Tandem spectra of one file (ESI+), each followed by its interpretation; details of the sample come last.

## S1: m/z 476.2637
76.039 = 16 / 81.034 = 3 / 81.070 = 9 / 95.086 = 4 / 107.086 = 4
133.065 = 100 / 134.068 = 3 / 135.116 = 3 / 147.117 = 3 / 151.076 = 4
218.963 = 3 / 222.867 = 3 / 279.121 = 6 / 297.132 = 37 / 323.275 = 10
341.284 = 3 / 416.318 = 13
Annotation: Ion formula probably C26H38NO7+. Retention 314 s.
Peak formulas, by exact mass: 81.070: C6H9+; 133.065: C9H9O+; 279.121: C15H19O5+; 297.132: C15H21O6+; 323.275: C24H35+

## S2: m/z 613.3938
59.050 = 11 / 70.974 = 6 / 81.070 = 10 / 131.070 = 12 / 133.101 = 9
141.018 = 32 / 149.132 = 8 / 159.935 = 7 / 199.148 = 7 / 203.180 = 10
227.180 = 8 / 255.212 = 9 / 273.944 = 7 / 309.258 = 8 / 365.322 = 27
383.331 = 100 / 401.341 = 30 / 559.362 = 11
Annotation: Tentatively cholestane-3,7,12,25-tetrol-3-glucuronide, CC(CCCC(C)(C)O)C1CCC2C3C(O)CC4CC(OC5OC(C(=O)O)C(O)C(O)C5O)CCC4(C)C3CC(O)C12C or a related isomer (C33H56O10, [M+H]+). Retention 314 s.
Peak formulas, by exact mass: 59.050: C3H7O+; 81.070: C6H9+; 131.070: C6H11O3+; 133.101: C10H13+; 141.018: C6H5O4+; 149.132: C11H17+; 199.148: C15H19+; 203.180: C15H23+; 227.180: C17H23+; 255.212: C19H27+; 309.258: C23H33+; 383.331: C27H43O+; 401.341: C27H45O2+; 559.362: C33H51O7+
Chance of each structure for C33H56O10 [M+H]+: cholestane-3,7,12,25-tetrol-3-glucuronide, CC(CCCC(C)(C)O)C1CCC2C3C(O)CC4CC(OC5OC(C(=O)O)C(O)C(O)C5O)CCC4(C)C3CC(O)C12C, p=62%; not listed, p=38%

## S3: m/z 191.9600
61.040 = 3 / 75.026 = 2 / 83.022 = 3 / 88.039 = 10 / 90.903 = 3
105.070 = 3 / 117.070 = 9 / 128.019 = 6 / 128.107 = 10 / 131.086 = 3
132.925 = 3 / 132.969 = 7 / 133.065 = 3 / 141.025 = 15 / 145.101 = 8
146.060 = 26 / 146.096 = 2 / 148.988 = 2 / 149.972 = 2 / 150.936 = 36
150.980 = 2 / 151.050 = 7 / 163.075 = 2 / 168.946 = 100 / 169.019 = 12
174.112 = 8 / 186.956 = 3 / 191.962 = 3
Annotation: No confident formula. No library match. Retention 315 s.

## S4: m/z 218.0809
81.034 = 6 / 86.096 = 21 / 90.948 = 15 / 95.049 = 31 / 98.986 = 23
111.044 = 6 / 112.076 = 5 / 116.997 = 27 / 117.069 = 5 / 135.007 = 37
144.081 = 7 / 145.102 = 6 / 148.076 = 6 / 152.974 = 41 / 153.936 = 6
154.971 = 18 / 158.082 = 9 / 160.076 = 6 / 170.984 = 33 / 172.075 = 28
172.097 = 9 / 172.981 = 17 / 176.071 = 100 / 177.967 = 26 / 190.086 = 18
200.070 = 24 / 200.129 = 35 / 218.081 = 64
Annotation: Ion formula probably C12H12NO3+. This spectrum alone may not be enough to confirm it. Retention 315 s.

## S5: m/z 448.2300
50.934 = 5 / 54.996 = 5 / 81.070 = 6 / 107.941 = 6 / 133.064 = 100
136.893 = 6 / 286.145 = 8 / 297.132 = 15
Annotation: Ion formula probably C24H34NO7+. This scan alone may not settle the call. Retention 315 s.
Peak formulas, by exact mass: 81.070: C6H9+; 133.064: C9H9O+; 286.145: C17H20NO3+; 297.132: C15H21O6+

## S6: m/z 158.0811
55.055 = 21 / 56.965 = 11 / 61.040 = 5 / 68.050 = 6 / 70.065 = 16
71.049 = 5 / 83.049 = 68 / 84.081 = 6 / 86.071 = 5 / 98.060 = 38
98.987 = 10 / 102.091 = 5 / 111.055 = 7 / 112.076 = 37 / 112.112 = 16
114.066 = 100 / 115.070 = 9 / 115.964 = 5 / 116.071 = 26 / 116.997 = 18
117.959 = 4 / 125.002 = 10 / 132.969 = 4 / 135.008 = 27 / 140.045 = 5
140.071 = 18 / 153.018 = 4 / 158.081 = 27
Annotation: Ion C7H12NO3+, likely [M+H]+ of C7H11NO3; structure open. Retention 315 s.
Peak formulas, by exact mass: 55.055: C4H7+; 68.050: C4H6N+; 70.065: C4H8N+; 71.049: C4H7O+; 83.049: C5H7O+; 84.081: C5H10N+; 98.060: C5H8NO+; 102.091: C5H12NO+; 112.076: C6H10NO+; 116.071: C5H10NO2+; 140.071: C7H10NO2+; 158.081: C7H12NO3+ (precursor)

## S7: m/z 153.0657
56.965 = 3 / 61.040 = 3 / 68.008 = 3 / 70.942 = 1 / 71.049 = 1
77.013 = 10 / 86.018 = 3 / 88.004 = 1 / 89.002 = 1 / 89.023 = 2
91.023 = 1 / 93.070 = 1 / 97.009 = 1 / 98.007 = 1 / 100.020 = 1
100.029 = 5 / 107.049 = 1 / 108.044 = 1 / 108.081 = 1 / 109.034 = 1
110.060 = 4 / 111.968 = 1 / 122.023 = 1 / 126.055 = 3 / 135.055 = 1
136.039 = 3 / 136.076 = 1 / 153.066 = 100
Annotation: Likely N1-Methyl-2-pyridone-5-carboxamide, Cn1cc(C(N)=O)ccc1=O (C7H8N2O2, [M+H]+). Retention 316 s.
Peak formulas, by exact mass: 71.049: C4H7O+; 77.013: C4HN2+; 108.044: C6H6NO+; 110.060: C6H8NO+; 122.023: C6H4NO2+; 126.055: C6H8NO2+; 135.055: C7H7N2O+; 136.039: C7H6NO2+; 153.066: C7H9N2O2+ (precursor)
Chance of each structure for C7H8N2O2 [M+H]+: N1-Methyl-2-pyridone-5-carboxamide, Cn1cc(C(N)=O)ccc1=O, p=86%; not listed, p=14%

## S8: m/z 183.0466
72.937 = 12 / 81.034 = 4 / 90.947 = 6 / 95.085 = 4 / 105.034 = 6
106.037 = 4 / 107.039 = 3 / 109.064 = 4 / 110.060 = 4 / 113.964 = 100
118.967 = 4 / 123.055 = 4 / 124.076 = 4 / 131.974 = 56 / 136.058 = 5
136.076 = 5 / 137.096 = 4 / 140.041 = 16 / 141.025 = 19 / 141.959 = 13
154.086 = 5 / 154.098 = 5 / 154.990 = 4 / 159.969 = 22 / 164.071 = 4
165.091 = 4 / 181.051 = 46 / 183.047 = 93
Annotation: Probably not a sample metabolite as such: iron adduct ion, FeC8H15O+. Retention 316 s.

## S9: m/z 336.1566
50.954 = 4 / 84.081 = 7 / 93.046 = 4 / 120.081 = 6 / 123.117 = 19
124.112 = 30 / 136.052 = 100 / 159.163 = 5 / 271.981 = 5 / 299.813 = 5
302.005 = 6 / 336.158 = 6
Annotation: Ion formula probably C15H27ClNO5+. Retention 316 s.
Peak formulas, by exact mass: 84.081: C5H10N+; 93.046: C4H10Cl+; 120.081: C8H10N+; 123.117: C9H15+; 124.112: C8H14N+; 136.052: C5H11ClNO+; 336.158: C15H27ClNO5+ (precursor)
Chance of each structure for C15H26ClNO5 [M+H]+: CC1(C)CC(OC(=O)CCC(=O)O)CC(C)(C)N1OCCCl (in silico), p=15%; not listed, p=85%

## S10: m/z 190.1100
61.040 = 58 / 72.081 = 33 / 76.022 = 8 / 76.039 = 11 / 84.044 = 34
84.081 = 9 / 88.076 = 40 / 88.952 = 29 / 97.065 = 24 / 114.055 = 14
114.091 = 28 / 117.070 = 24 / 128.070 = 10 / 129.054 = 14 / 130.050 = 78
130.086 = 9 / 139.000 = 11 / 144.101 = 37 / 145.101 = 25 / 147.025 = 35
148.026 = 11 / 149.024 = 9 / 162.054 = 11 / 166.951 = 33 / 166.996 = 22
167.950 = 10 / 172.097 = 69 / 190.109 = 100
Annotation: Low-mass fragments fit 145.101 C11H13+, 117.070 C9H9+, 84.081 C5H10N+, 72.081 C4H10N+. No confident formula. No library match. Retention 317 s.

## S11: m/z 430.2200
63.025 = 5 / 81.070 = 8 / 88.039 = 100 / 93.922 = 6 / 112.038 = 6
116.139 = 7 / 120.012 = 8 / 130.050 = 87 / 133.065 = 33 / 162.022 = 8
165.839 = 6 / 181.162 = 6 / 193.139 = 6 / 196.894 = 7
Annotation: Low-mass fragments fit 130.050 C5H8NO3+, 88.039 C3H6NO2+, 81.070 C6H9+. No confident formula. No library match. Retention 317 s.

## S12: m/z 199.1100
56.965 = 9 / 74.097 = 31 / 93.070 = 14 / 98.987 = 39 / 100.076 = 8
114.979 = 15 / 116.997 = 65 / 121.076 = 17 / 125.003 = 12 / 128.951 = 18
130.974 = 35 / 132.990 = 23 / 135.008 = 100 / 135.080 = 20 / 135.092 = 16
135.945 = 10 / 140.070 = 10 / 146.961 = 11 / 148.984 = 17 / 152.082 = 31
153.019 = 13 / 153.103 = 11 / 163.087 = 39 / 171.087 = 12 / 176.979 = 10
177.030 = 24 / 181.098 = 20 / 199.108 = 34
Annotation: Low-mass fragments fit 153.103 C8H13N2O+, 135.080 C9H11O+, 93.070 C7H9+, 74.097 C4H12N+. No confident formula. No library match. Retention 318 s.

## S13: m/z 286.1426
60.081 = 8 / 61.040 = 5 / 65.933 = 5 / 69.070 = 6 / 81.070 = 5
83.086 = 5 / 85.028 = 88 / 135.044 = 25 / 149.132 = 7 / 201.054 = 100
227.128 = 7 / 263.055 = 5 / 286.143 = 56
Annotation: Ion formula probably C17H20NO3+. This scan alone may not settle the call. Retention 319 s.
Peak formulas, by exact mass: 60.081: C3H10N+; 69.070: C5H9+; 81.070: C6H9+; 83.086: C6H11+; 85.028: C4H5O2+; 135.044: C8H7O2+; 149.132: C11H17+; 201.054: C12H9O3+; 286.143: C17H20NO3+ (precursor)

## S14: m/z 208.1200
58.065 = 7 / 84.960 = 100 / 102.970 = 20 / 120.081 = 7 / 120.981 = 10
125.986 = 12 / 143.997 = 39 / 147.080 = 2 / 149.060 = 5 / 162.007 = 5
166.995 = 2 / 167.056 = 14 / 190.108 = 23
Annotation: Low-mass fragments fit 58.065 C3H8N+. No confident formula. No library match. Retention 319 s.

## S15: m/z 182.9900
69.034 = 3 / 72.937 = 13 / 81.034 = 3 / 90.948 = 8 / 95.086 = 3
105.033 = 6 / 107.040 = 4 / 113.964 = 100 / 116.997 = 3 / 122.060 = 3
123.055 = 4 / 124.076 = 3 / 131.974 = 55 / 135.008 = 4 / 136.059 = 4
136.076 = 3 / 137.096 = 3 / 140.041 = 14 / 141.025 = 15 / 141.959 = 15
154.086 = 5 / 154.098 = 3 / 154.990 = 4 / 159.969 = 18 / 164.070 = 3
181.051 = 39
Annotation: Likely inorganic or metal-containing ion. Retention 319 s.

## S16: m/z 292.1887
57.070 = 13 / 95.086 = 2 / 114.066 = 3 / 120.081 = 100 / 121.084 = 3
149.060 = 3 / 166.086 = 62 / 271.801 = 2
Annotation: Likely Phe-C8:0, CCCCCCCC(=O)NC(Cc1ccccc1)C(=O)O (C17H25NO3, [M+H]+). Retention 319 s.
Peak formulas, by exact mass: 57.070: C4H9+; 120.081: C8H10N+ phenylalanine immonium; 166.086: C9H12NO2+
Chance of each structure for C17H25NO3 [M+H]+: Phe-C8:0, CCCCCCCC(=O)NC(Cc1ccccc1)C(=O)O, p=72%; not listed, p=28%

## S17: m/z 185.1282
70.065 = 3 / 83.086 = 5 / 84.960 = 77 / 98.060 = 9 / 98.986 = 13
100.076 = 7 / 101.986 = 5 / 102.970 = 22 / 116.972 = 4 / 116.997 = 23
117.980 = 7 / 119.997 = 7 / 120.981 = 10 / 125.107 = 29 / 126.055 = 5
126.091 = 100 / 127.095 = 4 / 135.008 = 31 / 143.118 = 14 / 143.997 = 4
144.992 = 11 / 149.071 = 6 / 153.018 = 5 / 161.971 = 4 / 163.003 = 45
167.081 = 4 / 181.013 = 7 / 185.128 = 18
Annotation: Ion C9H17N2O2+, likely [M+H]+ of C9H16N2O2; structure open. Some main peaks are unassigned, so the spectrum may be mixed. Retention 320 s.

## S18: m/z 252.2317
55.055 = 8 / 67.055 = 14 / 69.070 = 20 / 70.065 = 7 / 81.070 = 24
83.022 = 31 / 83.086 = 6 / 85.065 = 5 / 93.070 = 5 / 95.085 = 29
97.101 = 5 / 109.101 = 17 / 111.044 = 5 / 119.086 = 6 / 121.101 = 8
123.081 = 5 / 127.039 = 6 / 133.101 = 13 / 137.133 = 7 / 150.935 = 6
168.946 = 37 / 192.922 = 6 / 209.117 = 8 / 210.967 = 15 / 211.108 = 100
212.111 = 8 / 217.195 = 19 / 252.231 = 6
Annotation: Composition C16H30NO+; not identified further. This scan alone may not settle the call. Some main peaks are unassigned, so the spectrum may be mixed. Retention 320 s.

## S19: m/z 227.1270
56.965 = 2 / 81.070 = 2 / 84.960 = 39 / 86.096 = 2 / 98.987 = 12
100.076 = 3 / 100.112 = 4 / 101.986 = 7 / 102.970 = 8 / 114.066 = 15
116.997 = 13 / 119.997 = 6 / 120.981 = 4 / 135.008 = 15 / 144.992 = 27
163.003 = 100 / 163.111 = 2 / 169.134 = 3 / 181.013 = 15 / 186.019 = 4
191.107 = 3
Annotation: Ion formula probably C12H19O4+. This spectrum alone may not be enough to confirm it. Some main peaks are unassigned, so the spectrum may be mixed. Retention 321 s.

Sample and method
Species: Homo sapiens
MS platform: Q Exactive
Preparation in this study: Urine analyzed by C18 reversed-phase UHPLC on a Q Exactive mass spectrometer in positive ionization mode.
Material: urine
Method: C18 RP-UHPLC positive mode, Q Exactive
Clinical group: healthy
Title: SEED Grants - - Urine
